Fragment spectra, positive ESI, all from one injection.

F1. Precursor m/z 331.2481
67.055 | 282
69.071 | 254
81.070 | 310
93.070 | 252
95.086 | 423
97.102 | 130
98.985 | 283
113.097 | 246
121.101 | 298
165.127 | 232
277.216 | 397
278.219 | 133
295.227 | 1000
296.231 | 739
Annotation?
Best ion formula, uncertain: C18H35O5+. tR 1188 s.

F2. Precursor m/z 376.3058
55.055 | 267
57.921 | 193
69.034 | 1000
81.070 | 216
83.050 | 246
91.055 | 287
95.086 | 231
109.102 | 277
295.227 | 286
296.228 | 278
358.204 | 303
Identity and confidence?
Best ion formula, uncertain: C20H42NO5+. Confidence 0.83. tR 1188 s.
Annotated peaks: 295.227 C18H31O3+ (loss of C2H11NO2) | 109.102 C8H13+ | 95.086 C7H11+ | 91.055 C7H7+ | 83.050 C5H7O+ | 81.070 C6H9+ | 69.034 C4H5O+ | 55.055 C4H7+

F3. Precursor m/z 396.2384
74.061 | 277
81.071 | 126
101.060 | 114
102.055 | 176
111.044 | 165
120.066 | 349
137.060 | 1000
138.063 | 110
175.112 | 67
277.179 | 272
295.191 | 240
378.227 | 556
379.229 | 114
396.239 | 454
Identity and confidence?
Ion C21H34NO6+, likely [M+H]+ of C21H33NO6; structure open. Class: Carboxylic acids and derivatives. Confidence 0.72. tR 1194 s.
Annotated peaks: 396.239 precursor | 295.191 C17H27O4+ | 175.112 C12H15O+ | 137.060 C8H9O2+ | 120.066 C4H10NO3+ | 111.044 C6H7O2+ | 102.055 C4H8NO2+ | 101.060 C5H9O2+ | 81.071 C6H9+ | 74.061 C3H8NO+

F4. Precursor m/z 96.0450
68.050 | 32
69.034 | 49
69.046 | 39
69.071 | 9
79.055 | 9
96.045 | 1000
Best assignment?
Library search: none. No confident formula. Mass differences fit HCN to 69.034, CO to 68.050. tR 1196 s.

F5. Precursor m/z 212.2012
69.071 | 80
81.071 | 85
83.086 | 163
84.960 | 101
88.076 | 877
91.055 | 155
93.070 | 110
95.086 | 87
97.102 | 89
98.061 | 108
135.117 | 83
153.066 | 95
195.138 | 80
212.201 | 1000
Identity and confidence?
Ion C13H26NO+, likely [M+H]+ of C13H25NO; structure open. Confidence 0.80. tR 1198 s.
Annotated peaks: 212.201 precursor | 135.117 C10H15+ (loss of C3H11NO) | 98.061 C5H8NO+ | 97.102 C7H13+ | 95.086 C7H11+ | 93.070 C7H9+ | 91.055 C7H7+ | 88.076 C4H10NO+ | 83.086 C6H11+ | 81.071 C6H9+ | 69.071 C5H9+

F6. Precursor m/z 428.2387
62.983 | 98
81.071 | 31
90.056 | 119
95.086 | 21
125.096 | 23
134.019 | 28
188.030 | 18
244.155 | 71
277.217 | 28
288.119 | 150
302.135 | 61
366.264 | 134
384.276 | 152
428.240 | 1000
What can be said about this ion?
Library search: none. No confident formula. Low-mass fragments fit 95.086 C7H11+, 90.056 C3H8NO2+, 81.071 C6H9+. tR 1202 s.

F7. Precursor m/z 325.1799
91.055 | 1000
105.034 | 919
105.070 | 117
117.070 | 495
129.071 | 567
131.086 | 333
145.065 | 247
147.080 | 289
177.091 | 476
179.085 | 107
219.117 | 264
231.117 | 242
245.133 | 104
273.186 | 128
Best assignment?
Ion C21H25O3+, likely [M+H]+ of C21H24O3; structure open. Confidence 0.84. tR 1208 s.
Annotated peaks: 245.133 C19H17+ (loss of C2H8O3) | 219.117 C17H15+ | 177.091 C11H13O2+ | 147.080 C10H11O+ | 145.065 C10H9O+ | 131.086 C10H11+ | 129.071 C10H9+ | 117.070 C9H9+ | 105.070 C8H9+ | 105.034 C7H5O+ | 91.055 C7H7+

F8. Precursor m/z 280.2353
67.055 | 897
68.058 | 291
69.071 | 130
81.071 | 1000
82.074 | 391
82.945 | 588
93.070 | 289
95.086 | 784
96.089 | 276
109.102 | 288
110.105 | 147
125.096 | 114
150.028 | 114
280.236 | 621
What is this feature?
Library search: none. No confident formula. Low-mass fragments fit 69.071 C5H9+, 67.055 C5H7+. tR 1209 s.

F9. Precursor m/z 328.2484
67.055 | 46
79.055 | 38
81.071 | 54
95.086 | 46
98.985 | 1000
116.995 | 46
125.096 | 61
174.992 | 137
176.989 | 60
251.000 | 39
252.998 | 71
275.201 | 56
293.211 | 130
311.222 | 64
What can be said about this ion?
Ion C18H34NO4+, likely [M+NH4]+ of C18H30O4; structure open. Much of the strong signal is not assigned to this ion. tR 1210 s.

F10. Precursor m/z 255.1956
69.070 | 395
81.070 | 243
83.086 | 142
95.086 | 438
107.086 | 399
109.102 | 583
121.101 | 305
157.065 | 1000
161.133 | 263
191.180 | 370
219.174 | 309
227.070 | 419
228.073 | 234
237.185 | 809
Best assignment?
Ion formula C15H27O3+; adduct and structure open. Confidence 0.99. tR 1210 s.
Annotated peaks: 237.185 C15H25O2+ (loss of H2O) | 191.180 C14H23+ (loss of CH2O2 + H2O) | 161.133 C12H17+ (loss of C3H10O3) | 121.101 C9H13+ | 109.102 C8H13+ | 107.086 C8H11+ | 95.086 C7H11+ | 83.086 C6H11+ | 81.070 C6H9+ | 69.070 C5H9+

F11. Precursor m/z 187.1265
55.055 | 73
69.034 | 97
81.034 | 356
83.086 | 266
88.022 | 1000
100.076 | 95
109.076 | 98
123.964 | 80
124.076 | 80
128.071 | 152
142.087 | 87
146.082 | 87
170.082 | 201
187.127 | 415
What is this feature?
Tentatively 3-cyclohexyl-1,1-dimethylthiourea, CN(C)C(=S)NC1CCCCC1 or a related isomer (C9H18N2S, [M+H]+). Confidence 0.51. tR 1215 s.
Possible structures for C9H18N2S [M+H]+ (probability): 0.34 3-cyclohexyl-1,1-dimethylthiourea, CN(C)C(=S)NC1CCCCC1 | 0.66 none of these
Annotated peaks: 187.127 precursor | 109.076 C6H9N2+ (loss of C3H10S) | 88.022 C3H6NS+ (loss of C6H13N) | 83.086 C6H11+ | 55.055 C4H7+

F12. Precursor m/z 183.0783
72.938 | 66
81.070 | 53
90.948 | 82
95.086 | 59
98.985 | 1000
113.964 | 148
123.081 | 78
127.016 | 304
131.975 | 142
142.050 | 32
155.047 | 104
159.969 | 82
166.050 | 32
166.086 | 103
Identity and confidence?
Tentatively Triethyl phosphate, CCOP(=O)(OCC)OCC or a related isomer (C6H15O4P, [M+H]+). Confidence 0.69. tR 1215 s.
Possible structures for C6H15O4P [M+H]+ (probability): 0.17 Triethyl phosphate, CCOP(=O)(OCC)OCC | 0.83 none of these
Annotated peaks: 155.047 C4H12O4P+ (loss of C2H4) | 127.016 C2H8O4P+ (loss of C4H8) | 98.985 H4O4P+ (loss of C6H12) | 81.070 C6H9+

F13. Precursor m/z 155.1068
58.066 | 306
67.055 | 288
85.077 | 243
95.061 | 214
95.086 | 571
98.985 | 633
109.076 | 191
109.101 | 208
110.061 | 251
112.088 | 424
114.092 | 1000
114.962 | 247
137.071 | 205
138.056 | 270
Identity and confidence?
Ion C9H15O2+, likely [M+H]+ of C9H14O2; structure open. tR 1220 s.

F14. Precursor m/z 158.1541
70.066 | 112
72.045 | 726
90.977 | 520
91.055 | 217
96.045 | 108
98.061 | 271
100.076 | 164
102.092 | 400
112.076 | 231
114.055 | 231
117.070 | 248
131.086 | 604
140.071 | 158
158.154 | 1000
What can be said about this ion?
Ion C9H20NO+, likely [M+H]+ of C9H19NO; structure open. tR 1222 s.

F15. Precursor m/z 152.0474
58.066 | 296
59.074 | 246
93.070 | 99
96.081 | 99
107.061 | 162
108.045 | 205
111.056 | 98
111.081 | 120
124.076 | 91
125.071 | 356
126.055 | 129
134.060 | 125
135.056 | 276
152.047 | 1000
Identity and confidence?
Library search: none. No confident formula. Low-mass fragments fit 108.045 C6H6NO+. tR 1229 s.

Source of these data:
Organism: Cyrtopodium glutiniferum
Mass spectrometer: Q Exactive Plus
Preparation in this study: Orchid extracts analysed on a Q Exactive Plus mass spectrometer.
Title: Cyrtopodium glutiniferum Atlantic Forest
